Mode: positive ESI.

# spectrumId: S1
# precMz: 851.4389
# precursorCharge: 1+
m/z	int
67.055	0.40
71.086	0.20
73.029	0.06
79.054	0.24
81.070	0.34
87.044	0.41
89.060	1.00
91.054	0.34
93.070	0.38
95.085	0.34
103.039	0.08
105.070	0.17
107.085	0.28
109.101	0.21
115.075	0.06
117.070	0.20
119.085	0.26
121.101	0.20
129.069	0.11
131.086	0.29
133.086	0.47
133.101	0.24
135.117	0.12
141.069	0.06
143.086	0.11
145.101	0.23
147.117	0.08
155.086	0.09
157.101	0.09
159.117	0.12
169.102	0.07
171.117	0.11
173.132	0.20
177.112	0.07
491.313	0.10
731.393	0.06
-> Fragments with one fitting formula: 173.132 C13H17+, 171.117 C13H15+, 169.102 C13H13+, 159.117 C12H15+, 157.101 C12H13+, 155.086 C12H11+, 147.117 C11H15+, 145.101 C11H13+, 143.086 C11H11+, 141.069 C11H9+, 135.117 C10H15+, 131.086 C10H11+, 129.069 C10H9+, 121.101 C9H13+, 119.085 C9H11+, 117.070 C9H9+, 109.101 C8H13+, 107.085 C8H11+, 105.070 C8H9+, 103.039 C4H7O3+, 95.085 C7H11+, 93.070 C7H9+, 91.054 C7H7+, 89.060 C4H9O2+, 87.044 C4H7O2+, 81.070 C6H9+, 79.054 C6H7+, 73.029 C3H5O2+, 71.086 C5H11+, 67.055 C5H7+. RT = 7.3 min

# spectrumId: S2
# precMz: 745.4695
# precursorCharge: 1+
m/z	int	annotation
55.055	0.05	C4H7+
57.070	0.06	C4H9+
67.054	0.12	C5H7+
73.029	0.15	C3H5O2+
79.054	0.06	C6H7+
81.070	0.09	C6H9+
87.044	0.38	C4H7O2+
89.060	0.56	C4H9O2+
93.070	0.05	C7H9+
95.085	0.06	C7H11+
97.101	0.06	C7H13+
99.044	0.10	C5H7O2+
107.086	0.05	C8H11+
109.101	0.13	C8H13+
113.060	0.07	C6H9O2+
119.085	0.06	C9H11+
127.075	0.08	C7H11O2+
131.070	0.05	C6H11O3+
131.085	0.06	C10H11+
133.086	0.25
145.101	0.06	C11H13+
171.138	0.10	C10H19O2+
177.112	0.08	C8H17O4+
199.133	1.00	C11H19O3+
200.136	0.21
215.128	0.38	C11H19O4+
216.130	0.05
255.232	0.12	C16H31O2+
369.317	0.06	C26H41O+
447.345	0.05	C26H48NaO4+
745.472	0.39	C37H70NaO13+ precursor
-> Ion formula probably C37H70NaO13+. Another ion of the same compound would help confirm this. Confidence 0.65. RT = 7.3 min

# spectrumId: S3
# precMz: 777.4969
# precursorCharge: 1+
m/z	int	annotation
57.070	0.08	C4H9+
67.055	0.13	C5H7+
71.086	0.09	C5H11+
79.054	0.06	C6H7+
81.070	0.20	C6H9+
87.044	0.16	C4H7O2+
89.060	0.40	C4H9O2+
91.054	0.08	C7H7+
93.070	0.15	C7H9+
95.085	0.20	C7H11+
105.070	0.10	C8H9+
107.086	0.14	C8H11+
109.101	0.13	C8H13+
119.086	0.12	C9H11+
121.101	0.15	C9H13+
123.117	0.03	C9H15+
131.086	0.10	C10H11+
133.086	0.17
133.101	0.18
135.117	0.12	C10H15+
145.101	0.09	C11H13+
147.117	0.07	C11H15+
149.133	0.11	C11H17+
159.117	0.09	C12H15+
161.132	0.09	C12H17+
163.148	0.09	C12H19+
171.138	0.09	C10H19O2+
172.142	0.06
173.132	0.06	C13H17+
175.148	0.07	C13H19+
177.112	0.08	C8H17O4+
189.164	0.07	C14H21+
339.306	0.13	C25H39+
340.309	0.06
399.326	0.07	C27H43O2+
777.497	1.00	C38H74NaO14+ precursor
-> Likely formula C38H74O14 ([M+Na]+, ion C38H74NaO14+). Another ion of the same compound would help confirm this. Confidence 0.76. RT = 7.3 min

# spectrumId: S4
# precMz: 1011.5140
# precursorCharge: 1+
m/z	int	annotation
55.055	0.19	C4H7+
67.054	0.70	C5H7+
69.070	0.12	C5H9+
71.086	0.12	C5H11+
79.054	0.69	C6H7+
81.070	0.80	C6H9+
87.044	0.32	C4H7O2+
89.060	0.60	C4H9O2+
91.054	0.86	C7H7+
93.070	1.00	C7H9+
95.085	0.73	C7H11+
105.070	0.59	C8H9+
107.085	0.48	C8H11+
109.101	0.22	C8H13+
117.070	0.53	C9H9+
119.085	0.73	C9H11+
121.101	0.51	C9H13+
129.070	0.50	C10H9+
131.085	0.71	C10H11+
133.085	0.26
133.101	0.43
135.117	0.22	C10H15+
143.086	0.35	C11H11+
145.101	0.41	C11H13+
147.117	0.30	C11H15+
149.133	0.12	C11H17+
155.086	0.14	C12H11+
157.101	0.37	C12H13+
159.117	0.31	C12H15+
161.133	0.21	C12H17+
169.101	0.28	C13H13+
171.117	0.27	C13H15+
173.133	0.11	C13H17+
185.132	0.23	C14H17+
197.133	0.14	C15H17+
447.345	0.11
-> Ion formula probably C49H80NaO20+. Another ion of the same compound would help confirm this. Confidence 0.75. RT = 7.3 min

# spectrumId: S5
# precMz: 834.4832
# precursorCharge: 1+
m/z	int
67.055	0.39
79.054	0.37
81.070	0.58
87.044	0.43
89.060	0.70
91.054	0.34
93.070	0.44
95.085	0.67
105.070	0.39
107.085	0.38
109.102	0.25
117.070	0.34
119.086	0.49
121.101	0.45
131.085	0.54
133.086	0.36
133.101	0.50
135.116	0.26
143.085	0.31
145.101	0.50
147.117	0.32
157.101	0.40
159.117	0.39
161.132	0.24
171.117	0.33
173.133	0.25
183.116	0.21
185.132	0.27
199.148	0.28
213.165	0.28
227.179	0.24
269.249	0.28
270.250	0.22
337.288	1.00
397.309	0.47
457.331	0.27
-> Fragments with one fitting formula: 171.117 C13H15+, 161.132 C12H17+, 159.117 C12H15+, 157.101 C12H13+, 147.117 C11H15+, 145.101 C11H13+, 143.085 C11H11+, 135.116 C10H15+, 131.085 C10H11+, 121.101 C9H13+, 119.086 C9H11+, 117.070 C9H9+, 109.102 C8H13+, 107.085 C8H11+, 105.070 C8H9+, 95.085 C7H11+, 93.070 C7H9+, 91.054 C7H7+, 89.060 C4H9O2+, 87.044 C4H7O2+, 81.070 C6H9+, 79.054 C6H7+, 67.055 C5H7+. RT = 7.3 min

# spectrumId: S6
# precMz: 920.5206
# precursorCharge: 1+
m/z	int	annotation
67.055	0.60	C5H7+
69.070	0.39	C5H9+
79.054	0.67	C6H7+
81.070	0.98	C6H9+
89.060	0.77	C4H9O2+
91.054	0.72	C7H7+
93.070	1.00	C7H9+
95.085	0.97	C7H11+
105.070	0.67	C8H9+
107.086	0.78	C8H11+
109.101	0.58	C8H13+
117.070	0.53	C9H9+
119.086	0.90	C9H11+
121.101	0.52	C9H13+
129.070	0.50	C10H9+
131.086	0.77	C10H11+
133.085	0.39
133.101	0.83
135.117	0.37	C10H15+
143.085	0.37	C11H11+
145.101	0.72	C11H13+
147.117	0.56	C11H15+
157.102	0.51	C12H13+
159.117	0.52	C12H15+
169.101	0.45	C13H13+
171.117	0.47	C13H15+
173.132	0.49	C13H17+
183.116	0.44	C14H15+
185.133	0.40	C14H17+
187.148	0.34	C14H19+
197.132	0.37	C15H17+
199.148	0.36	C15H19+
213.163	0.34	C16H21+
363.304	0.98	C27H39+
423.327	0.54	C29H43O2+
483.347	0.48	C31H47O4+
-> Ion formula probably C45H78NO18+. Confidence 0.56. RT = 7.4 min

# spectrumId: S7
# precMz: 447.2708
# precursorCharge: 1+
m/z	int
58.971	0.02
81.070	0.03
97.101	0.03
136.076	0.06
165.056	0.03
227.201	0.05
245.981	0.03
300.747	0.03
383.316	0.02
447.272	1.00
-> Ion formula probably C24H40NaO6+. A better scan would help confirm this. RT = 7.4 min

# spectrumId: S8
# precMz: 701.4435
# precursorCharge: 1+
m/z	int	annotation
55.055	0.04
57.070	0.06	C4H9+
59.050	0.10	C3H7O+
67.055	0.11	C5H7+
71.086	0.04
73.029	0.16	C3H5O2+
81.070	0.04	C6H9+
83.086	0.03
87.044	0.28	C4H7O2+
89.060	0.41	C4H9O2+
93.070	0.03
95.085	0.04
97.101	0.05	C7H13+
99.044	0.06	C5H7O2+
107.086	0.03
109.101	0.11	C8H13+
113.059	0.05	C6H9O2+
125.096	0.05	C8H13O+
127.075	0.05	C7H11O2+
131.070	0.06	C6H11O3+
133.086	0.18
169.123	0.04	C10H17O2+
171.138	0.06	C10H19O2+
177.113	0.05	C8H17O4+
199.133	1.00	C11H19O3+
200.136	0.18
215.128	0.34	C11H19O4+
216.132	0.06
227.200	0.03
255.232	0.11	C16H31O2+
447.348	0.05
701.444	0.48	C35H66NaO12+ precursor
-> Likely formula C35H66O12 ([M+Na]+, ion C35H66NaO12+). Another ion of the same compound would help confirm this. Confidence 0.77. RT = 7.4 min

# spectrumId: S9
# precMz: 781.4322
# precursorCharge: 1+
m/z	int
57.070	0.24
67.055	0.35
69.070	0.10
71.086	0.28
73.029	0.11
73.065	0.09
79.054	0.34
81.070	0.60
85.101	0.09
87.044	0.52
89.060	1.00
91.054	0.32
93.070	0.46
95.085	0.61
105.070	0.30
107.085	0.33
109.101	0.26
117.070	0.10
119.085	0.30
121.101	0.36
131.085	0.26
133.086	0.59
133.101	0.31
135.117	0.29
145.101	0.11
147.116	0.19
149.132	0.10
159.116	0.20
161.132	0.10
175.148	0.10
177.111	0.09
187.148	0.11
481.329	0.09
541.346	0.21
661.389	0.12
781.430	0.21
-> Fragments with one fitting formula: 161.132 C12H17+, 159.116 C12H15+, 149.132 C11H17+, 147.116 C11H15+, 145.101 C11H13+, 135.117 C10H15+, 131.085 C10H11+, 121.101 C9H13+, 119.085 C9H11+, 117.070 C9H9+, 109.101 C8H13+, 107.085 C8H11+, 105.070 C8H9+, 95.085 C7H11+, 93.070 C7H9+, 91.054 C7H7+, 89.060 C4H9O2+, 87.044 C4H7O2+, 85.101 C6H13+, 81.070 C6H9+, 79.054 C6H7+, 73.065 C4H9O+, 73.029 C3H5O2+, 71.086 C5H11+, 69.070 C5H9+, 67.055 C5H7+, 57.070 C4H9+. RT = 7.4 min

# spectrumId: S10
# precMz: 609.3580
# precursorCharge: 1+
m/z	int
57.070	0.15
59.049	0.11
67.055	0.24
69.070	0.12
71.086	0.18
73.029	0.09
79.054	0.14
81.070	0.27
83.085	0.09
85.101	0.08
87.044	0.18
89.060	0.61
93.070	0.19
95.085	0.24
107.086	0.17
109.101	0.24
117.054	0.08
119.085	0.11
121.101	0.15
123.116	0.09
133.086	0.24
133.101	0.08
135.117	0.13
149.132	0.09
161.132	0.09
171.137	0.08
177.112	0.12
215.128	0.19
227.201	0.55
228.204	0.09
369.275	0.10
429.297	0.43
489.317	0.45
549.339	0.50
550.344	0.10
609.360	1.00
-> Neutral losses: C6H12O6 to 429.297. Fragments with one fitting formula: 161.132 C12H17+, 149.132 C11H17+, 135.117 C10H15+, 123.116 C9H15+, 121.101 C9H13+, 119.085 C9H11+, 117.054 C5H9O3+, 109.101 C8H13+, 107.086 C8H11+, 95.085 C7H11+, 93.070 C7H9+, 89.060 C4H9O2+, 87.044 C4H7O2+, 85.101 C6H13+, 83.085 C6H11+, 81.070 C6H9+, 79.054 C6H7+, 73.029 C3H5O2+, 71.086 C5H11+, 69.070 C5H9+, 67.055 C5H7+, 59.049 C3H7O+, 57.070 C4H9+. Tentative formulas, best first: C28H53N2O12+ 0.12. RT = 7.4 min

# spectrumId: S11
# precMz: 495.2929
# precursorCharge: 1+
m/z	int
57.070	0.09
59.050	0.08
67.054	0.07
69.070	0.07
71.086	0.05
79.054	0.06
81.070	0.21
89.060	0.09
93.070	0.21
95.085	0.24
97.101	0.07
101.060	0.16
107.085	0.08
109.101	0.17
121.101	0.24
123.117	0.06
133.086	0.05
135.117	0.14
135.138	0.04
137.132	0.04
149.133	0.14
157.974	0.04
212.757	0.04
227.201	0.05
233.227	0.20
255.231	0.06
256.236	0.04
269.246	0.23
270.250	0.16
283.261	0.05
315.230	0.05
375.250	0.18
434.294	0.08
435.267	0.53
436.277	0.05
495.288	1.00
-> Neutral losses: C6H12O6 to 315.230. Fragments with one fitting formula: 149.133 C11H17+, 137.132 C10H17+, 135.117 C10H15+, 123.117 C9H15+, 121.101 C9H13+, 109.101 C8H13+, 107.085 C8H11+, 101.060 C5H9O2+, 97.101 C7H13+, 95.085 C7H11+, 93.070 C7H9+, 89.060 C4H9O2+, 81.070 C6H9+, 79.054 C6H7+, 71.086 C5H11+, 69.070 C5H9+, 67.054 C5H7+, 59.050 C3H7O+, 57.070 C4H9+. RT = 7.4 min

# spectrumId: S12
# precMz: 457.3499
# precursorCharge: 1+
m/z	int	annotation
55.926	0.01
57.034	0.07	C3H5O+
57.070	0.11	C4H9+
59.050	0.02	C3H7O+
69.070	0.02	C5H9+
71.086	0.09	C5H11+
85.101	0.02	C6H13+
87.044	0.11	C4H7O2+
89.060	0.25
115.037	0.35	C3H8NaO3+
133.086	0.10
134.027	0.02
148.052	0.01
166.090	0.01
184.889	0.08
252.876	0.05
264.328	0.01
282.295	0.01
283.174	0.02
365.307	0.02
427.340	0.01
447.346	0.01
457.352	1.00	C24H50NaO6+ precursor
-> Ion formula probably C24H50NaO6+. Confidence 0.65. RT = 7.4 min

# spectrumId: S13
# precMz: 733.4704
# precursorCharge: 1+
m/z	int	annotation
57.070	0.05	C4H9+
67.055	0.02	C5H7+
71.049	0.02	C4H7O+
71.086	0.09	C5H11+
73.029	0.03	C3H5O2+
79.055	0.03	C6H7+
81.070	0.03	C6H9+
85.101	0.02	C6H13+
87.044	0.15	C4H7O2+
89.060	0.37	C4H9O2+
91.054	0.02	C7H7+
93.070	0.03	C7H9+
95.085	0.03	C7H11+
107.086	0.03	C8H11+
109.101	0.02	C8H13+
113.059	0.02	C6H9O2+
117.070	0.02	C9H9+
119.085	0.03	C9H11+
121.065	0.02	C8H9O+
131.071	0.02	C6H11O3+
131.085	0.02	C10H11+
133.086	0.19
143.107	0.08	C8H15O2+
147.081	0.02	C10H11O+
149.132	0.02	C11H17+
159.117	0.02	C12H15+
171.117	0.02	C13H15+
171.138	0.07	C10H19O2+
172.141	0.02
177.112	0.08	C8H17O4+
224.753	0.02
268.169	0.01
291.231	0.02
398.346	0.02
448.349	0.02
733.471	1.00	C36H70NaO13+ precursor
-> Likely formula C36H70O13 ([M+Na]+, ion C36H70NaO13+). Another ion of the same compound would help confirm this. Confidence 0.71. RT = 7.4 min

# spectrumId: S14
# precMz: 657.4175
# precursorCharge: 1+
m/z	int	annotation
57.070	0.05	C4H9+
59.050	0.06	C3H7O+
67.055	0.10	C5H7+
71.086	0.04	C5H11+
73.029	0.17	C3H5O2+
81.070	0.06	C6H9+
85.101	0.04	C6H13+
87.044	0.49	C4H7O2+
89.060	0.43	C4H9O2+
99.044	0.08	C5H7O2+
109.101	0.11	C8H13+
113.059	0.06	C6H9O2+
125.096	0.04
127.075	0.07	C7H11O2+
131.070	0.11	C6H11O3+
133.086	0.18
169.122	0.06	C10H17O2+
171.138	0.07	C10H19O2+
175.096	0.08	C8H15O4+
177.112	0.05	C8H17O4+
199.133	1.00	C11H19O3+
200.136	0.15
215.128	0.25	C11H19O4+
227.202	0.09	C14H27O2+
255.232	0.23	C16H31O2+
256.235	0.05
269.247	0.08	C17H33O2+
657.418	0.62	C33H62NaO11+ precursor
-> Likely formula C33H62O11 ([M+Na]+, ion C33H62NaO11+). Class: Fatty Acyls. Another ion of the same compound would help confirm this. Confidence 0.86. RT = 7.4 min

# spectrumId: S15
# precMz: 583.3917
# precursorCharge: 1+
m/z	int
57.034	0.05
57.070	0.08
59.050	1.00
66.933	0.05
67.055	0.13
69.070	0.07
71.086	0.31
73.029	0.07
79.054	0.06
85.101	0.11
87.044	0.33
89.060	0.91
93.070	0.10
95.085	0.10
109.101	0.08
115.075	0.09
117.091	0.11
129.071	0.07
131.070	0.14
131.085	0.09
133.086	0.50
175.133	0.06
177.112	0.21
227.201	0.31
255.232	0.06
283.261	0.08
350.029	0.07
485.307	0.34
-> Fragments with one fitting formula: 131.085 C10H11+, 131.070 C6H11O3+, 117.091 C6H13O2+, 115.075 C6H11O2+, 109.101 C8H13+, 95.085 C7H11+, 93.070 C7H9+, 89.060 C4H9O2+, 87.044 C4H7O2+, 85.101 C6H13+, 79.054 C6H7+, 73.029 C3H5O2+, 71.086 C5H11+, 69.070 C5H9+, 67.055 C5H7+, 59.050 C3H7O+, 57.070 C4H9+, 57.034 C3H5O+. RT = 7.4 min

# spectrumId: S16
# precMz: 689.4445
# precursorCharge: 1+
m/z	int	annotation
57.070	0.04	C4H9+
59.050	0.02	C3H7O+
67.055	0.07	C5H7+
71.086	0.07	C5H11+
73.029	0.02	C3H5O2+
79.054	0.04	C6H7+
81.070	0.08	C6H9+
85.101	0.03	C6H13+
87.044	0.11	C4H7O2+
89.060	0.24	C4H9O2+
91.054	0.04	C7H7+
93.070	0.07	C7H9+
95.086	0.12	C7H11+
105.070	0.04	C8H9+
107.085	0.06	C8H11+
109.101	0.07	C8H13+
119.085	0.05	C9H11+
121.101	0.09	C9H13+
123.117	0.02	C9H15+
131.086	0.02	C10H11+
133.086	0.13
133.101	0.06
135.117	0.06	C10H15+
143.107	0.07	C8H15O2+
145.101	0.04	C11H13+
147.117	0.02	C11H15+
149.133	0.07	C11H17+
159.117	0.02	C12H15+
161.133	0.05	C12H17+
163.148	0.04	C12H19+
171.138	0.02	C10H19O2+
177.112	0.04	C8H17O4+
189.163	0.05	C14H21+
313.287	0.10
373.310	0.04	C25H41O2+
689.444	1.00	C34H66NaO12+ precursor
-> Ion formula probably C34H66NaO12+. Confidence 0.80. RT = 7.4 min

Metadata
Organism or sample type: Homo sapiens
Mass spectrometer: Q Exactive
Study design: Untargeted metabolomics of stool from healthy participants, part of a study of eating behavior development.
Material: stool
Clinical group: healthy
Extract: ethanol-water (9:1)
Method: C18 RP-UHPLC, Q Exactive, positive mode
Dataset: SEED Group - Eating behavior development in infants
